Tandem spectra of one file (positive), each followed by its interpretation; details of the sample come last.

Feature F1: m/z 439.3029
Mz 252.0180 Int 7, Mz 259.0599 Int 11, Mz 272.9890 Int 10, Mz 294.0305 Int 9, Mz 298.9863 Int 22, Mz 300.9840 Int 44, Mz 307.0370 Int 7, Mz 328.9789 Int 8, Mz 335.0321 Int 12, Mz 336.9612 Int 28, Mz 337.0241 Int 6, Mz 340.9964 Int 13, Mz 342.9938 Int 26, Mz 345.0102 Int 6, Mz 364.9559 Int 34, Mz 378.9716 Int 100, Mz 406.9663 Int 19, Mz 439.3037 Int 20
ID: Best ion formula, uncertain: C23H44NaO6+. This ion alone may not settle the call. Some main peaks are unassigned, so the spectrum may be mixed. Elutes at 4.8 min.

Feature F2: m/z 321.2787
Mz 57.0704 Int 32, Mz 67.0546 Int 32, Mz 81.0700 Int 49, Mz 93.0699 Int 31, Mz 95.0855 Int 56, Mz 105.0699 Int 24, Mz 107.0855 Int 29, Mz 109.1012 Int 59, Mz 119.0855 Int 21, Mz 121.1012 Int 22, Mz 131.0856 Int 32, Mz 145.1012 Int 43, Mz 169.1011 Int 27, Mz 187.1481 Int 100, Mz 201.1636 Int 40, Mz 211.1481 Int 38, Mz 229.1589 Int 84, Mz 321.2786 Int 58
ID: Ion formula C21H37O2+; adduct and structure open. (p = 1.00). Elutes at 4.9 min.
Assigned peaks: m/z 57.0704 C4H9+; m/z 67.0546 C5H7+; m/z 81.0700 C6H9+; m/z 93.0699 C7H9+; m/z 95.0855 C7H11+; m/z 105.0699 C8H9+; m/z 107.0855 C8H11+; m/z 109.1012 C8H13+; m/z 119.0855 C9H11+; m/z 321.2786 C21H37O2+ (precursor)

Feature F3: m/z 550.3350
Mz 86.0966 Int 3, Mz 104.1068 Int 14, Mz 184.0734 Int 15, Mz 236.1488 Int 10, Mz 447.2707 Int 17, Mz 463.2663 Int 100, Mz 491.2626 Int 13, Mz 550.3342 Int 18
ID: A weak lead: LDGTS 18:3;O2, C28H49NO8, [M+Na]+. This ion alone may not settle the call. (p = 0.69). Elutes at 4.9 min.
Assigned peaks: m/z 104.1068 C5H14NO+; m/z 184.0734 C10H11NNaO+; m/z 236.1488 C10H22NO5+; m/z 447.2707 C24H40NaO6+; m/z 463.2663 C24H40NaO7+ loss of C4H9NO; m/z 491.2626 C25H40NaO8+ loss of C3H9N; m/z 550.3342 C28H49NNaO8+ (precursor)

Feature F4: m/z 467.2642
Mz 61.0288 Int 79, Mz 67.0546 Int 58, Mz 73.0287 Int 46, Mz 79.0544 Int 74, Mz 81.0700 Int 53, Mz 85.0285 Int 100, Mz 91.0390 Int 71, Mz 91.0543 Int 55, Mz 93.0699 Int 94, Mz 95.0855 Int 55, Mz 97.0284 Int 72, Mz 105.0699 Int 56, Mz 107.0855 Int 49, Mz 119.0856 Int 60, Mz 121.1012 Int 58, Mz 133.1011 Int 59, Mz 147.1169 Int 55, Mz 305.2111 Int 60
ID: Likely the lipid MGMG 16:4 (C25H40O9, [M+H-H2O]+). (p = 0.77). Elutes at 4.9 min.
Assigned peaks: m/z 61.0288 C2H5O2+; m/z 67.0546 C5H7+; m/z 73.0287 C3H5O2+; m/z 79.0544 C6H7+; m/z 81.0700 C6H9+; m/z 85.0285 C4H5O2+; m/z 91.0390 C3H7O3+; m/z 91.0543 C7H7+; m/z 93.0699 C7H9+; m/z 95.0855 C7H11+; m/z 97.0284 C5H5O2+; m/z 105.0699 C8H9+; m/z 107.0855 C8H11+; m/z 119.0856 C9H11+; m/z 305.2111 C19H29O3+

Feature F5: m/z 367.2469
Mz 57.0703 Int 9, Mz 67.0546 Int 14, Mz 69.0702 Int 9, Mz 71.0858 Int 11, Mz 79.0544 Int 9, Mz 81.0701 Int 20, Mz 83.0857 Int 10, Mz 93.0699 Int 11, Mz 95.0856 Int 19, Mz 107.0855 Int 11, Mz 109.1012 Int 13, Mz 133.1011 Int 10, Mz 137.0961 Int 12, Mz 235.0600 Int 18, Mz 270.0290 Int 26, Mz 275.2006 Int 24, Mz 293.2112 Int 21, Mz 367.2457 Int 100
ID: Ion formula C21H35O5+; adduct and structure open. (p = 0.99). Elutes at 4.9 min.
Assigned peaks: m/z 57.0703 C4H9+; m/z 67.0546 C5H7+; m/z 69.0702 C5H9+; m/z 71.0858 C5H11+; m/z 79.0544 C6H7+; m/z 81.0701 C6H9+; m/z 83.0857 C6H11+; m/z 93.0699 C7H9+; m/z 95.0856 C7H11+; m/z 107.0855 C8H11+; m/z 109.1012 C8H13+; m/z 137.0961 C9H13O+; m/z 275.2006 C18H27O2+ loss of C3H8O3; m/z 293.2112 C18H29O3+ loss of C3H6O2; m/z 367.2457 C21H35O5+ (precursor)

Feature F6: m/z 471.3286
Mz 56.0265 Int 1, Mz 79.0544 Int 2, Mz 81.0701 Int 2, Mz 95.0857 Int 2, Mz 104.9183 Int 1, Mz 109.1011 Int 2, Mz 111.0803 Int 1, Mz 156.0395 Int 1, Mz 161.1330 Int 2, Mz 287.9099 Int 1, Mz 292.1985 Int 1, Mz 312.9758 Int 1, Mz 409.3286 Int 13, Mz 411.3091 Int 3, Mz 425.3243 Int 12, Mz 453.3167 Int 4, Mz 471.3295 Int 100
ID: Best ion formula, uncertain: C24H48NaO7+. (p = 0.56). Elutes at 5.0 min.
Assigned peaks: m/z 79.0544 C6H7+; m/z 81.0701 C6H9+; m/z 95.0857 C7H11+; m/z 109.1011 C8H13+; m/z 111.0803 C7H11O+; m/z 161.1330 C12H17+; m/z 409.3286 C23H46NaO4+ loss of CH2O3; m/z 411.3091 C22H44NaO5+ loss of C2H4O2; m/z 425.3243 C23H46NaO5+ loss of CH2O2; m/z 471.3295 C24H48NaO7+ (precursor)

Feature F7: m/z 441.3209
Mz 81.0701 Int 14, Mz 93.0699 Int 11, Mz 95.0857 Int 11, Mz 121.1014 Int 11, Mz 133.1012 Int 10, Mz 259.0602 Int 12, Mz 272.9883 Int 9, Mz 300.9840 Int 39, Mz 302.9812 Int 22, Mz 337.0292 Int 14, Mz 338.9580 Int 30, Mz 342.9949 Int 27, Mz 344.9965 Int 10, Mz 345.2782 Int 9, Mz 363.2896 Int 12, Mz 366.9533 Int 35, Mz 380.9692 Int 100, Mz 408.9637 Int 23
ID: Best ion formula, uncertain: C25H45O6+. This ion alone may not settle the call. Some main peaks are unassigned, so the spectrum may be mixed. Elutes at 5.0 min.

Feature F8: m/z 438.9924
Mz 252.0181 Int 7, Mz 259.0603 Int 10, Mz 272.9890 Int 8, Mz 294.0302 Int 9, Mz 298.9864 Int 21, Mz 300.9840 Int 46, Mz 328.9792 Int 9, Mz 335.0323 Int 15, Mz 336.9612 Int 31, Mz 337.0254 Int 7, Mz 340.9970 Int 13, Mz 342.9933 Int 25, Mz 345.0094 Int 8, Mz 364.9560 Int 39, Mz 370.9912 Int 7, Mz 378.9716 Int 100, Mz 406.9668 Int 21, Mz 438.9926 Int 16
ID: Neutral losses: CH4O to 406.9668, C2H4O2 to 378.9716. Elutes at 5.0 min.

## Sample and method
Source given for the study: environmental samples
MS platform: Q Exactive
Method: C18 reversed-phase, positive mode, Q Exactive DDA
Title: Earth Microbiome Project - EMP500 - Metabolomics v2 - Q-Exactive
